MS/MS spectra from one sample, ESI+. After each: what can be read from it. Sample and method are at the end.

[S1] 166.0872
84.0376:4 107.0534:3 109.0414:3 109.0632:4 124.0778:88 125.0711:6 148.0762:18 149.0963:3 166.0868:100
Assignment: Best ion formula, uncertain: C9H12NO2+. This scan alone may not settle the call. Retention 559 s.

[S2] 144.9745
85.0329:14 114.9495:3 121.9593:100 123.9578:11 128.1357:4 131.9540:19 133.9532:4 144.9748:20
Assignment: Reads as inorganic or metal-containing ion. Retention 570 s.

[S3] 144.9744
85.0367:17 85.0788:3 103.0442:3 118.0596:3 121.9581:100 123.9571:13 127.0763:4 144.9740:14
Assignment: Reads as inorganic or metal-containing ion. Retention 571 s.

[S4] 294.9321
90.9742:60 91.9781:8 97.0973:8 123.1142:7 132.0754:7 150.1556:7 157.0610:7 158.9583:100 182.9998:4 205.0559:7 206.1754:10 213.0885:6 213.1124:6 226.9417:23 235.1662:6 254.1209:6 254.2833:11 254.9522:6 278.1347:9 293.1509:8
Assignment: Reads as inorganic or metal-containing ion. This scan alone may not settle the call. Retention 595 s.

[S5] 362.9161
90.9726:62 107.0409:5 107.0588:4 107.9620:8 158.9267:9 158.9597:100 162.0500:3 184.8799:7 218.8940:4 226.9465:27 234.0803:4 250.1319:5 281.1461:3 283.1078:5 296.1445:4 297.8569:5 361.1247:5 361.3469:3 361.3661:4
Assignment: Reads as inorganic or metal-containing ion. Retention 597 s.

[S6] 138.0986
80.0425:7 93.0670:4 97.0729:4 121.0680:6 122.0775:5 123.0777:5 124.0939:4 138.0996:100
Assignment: Composition C5H13N3Na+; not identified further. This scan alone may not settle the call. Retention 598 s.

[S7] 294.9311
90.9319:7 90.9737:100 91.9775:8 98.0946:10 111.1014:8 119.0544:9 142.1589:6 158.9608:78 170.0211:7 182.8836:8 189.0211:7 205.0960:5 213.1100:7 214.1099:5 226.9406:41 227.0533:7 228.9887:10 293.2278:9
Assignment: Reads as inorganic or metal-containing ion. This scan alone may not settle the call. Retention 598 s.

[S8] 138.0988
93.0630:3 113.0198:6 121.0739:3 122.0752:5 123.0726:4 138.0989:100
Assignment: Best ion formula, uncertain: C5H13N3Na+. This scan alone may not settle the call. Retention 600 s.

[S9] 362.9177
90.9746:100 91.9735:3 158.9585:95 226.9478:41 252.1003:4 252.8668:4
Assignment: Reads as inorganic or metal-containing ion. Retention 600 s.

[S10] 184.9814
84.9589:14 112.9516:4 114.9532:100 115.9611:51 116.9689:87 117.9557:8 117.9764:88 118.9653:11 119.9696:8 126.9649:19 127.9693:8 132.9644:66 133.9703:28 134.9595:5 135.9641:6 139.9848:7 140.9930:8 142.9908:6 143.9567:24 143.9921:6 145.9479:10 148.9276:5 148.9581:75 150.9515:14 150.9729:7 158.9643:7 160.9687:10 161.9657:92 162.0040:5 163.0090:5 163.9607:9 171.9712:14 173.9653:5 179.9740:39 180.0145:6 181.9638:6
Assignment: Reads as inorganic or metal-containing ion. Retention 602 s.

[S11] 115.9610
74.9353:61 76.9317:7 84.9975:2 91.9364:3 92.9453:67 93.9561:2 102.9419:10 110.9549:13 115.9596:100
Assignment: Reads as inorganic or metal-containing ion. Retention 602 s.

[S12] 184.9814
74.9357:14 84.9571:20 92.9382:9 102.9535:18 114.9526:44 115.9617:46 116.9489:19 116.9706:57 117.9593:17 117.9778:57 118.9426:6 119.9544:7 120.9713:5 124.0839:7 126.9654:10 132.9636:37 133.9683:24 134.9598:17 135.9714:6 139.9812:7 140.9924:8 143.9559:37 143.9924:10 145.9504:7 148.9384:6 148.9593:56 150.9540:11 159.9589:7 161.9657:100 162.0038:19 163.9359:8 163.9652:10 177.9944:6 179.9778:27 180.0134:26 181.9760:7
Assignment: Reads as inorganic or metal-containing ion. This scan alone may not settle the call. Retention 603 s.

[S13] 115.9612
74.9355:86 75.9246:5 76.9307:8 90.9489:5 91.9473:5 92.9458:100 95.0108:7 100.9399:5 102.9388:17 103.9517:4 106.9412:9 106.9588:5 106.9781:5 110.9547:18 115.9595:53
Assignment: Reads as inorganic or metal-containing ion. Retention 603 s.

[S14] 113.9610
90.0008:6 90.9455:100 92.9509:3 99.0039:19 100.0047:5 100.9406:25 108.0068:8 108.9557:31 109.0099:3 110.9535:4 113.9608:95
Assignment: Reads as inorganic or metal-containing ion. Retention 604 s.

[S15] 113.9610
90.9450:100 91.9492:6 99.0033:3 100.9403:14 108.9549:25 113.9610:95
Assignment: Reads as inorganic or metal-containing ion. Retention 606 s.

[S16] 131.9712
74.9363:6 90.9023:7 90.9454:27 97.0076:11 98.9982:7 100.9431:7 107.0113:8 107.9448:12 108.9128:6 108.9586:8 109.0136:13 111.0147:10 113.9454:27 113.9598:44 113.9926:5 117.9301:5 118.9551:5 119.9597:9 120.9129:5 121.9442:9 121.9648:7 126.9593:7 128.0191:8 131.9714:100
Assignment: Reads as inorganic or metal-containing ion. This scan alone may not settle the call. Retention 606 s.

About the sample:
Organism listed for the study: Escherichia coli
Acquired on: maXis 4G
Study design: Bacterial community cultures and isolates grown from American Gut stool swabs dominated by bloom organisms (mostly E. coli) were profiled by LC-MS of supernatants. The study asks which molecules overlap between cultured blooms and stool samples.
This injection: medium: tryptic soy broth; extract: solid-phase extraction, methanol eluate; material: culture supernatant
Dataset: AMG Bloom Attack
Tags: bacteria, cultures, bloom
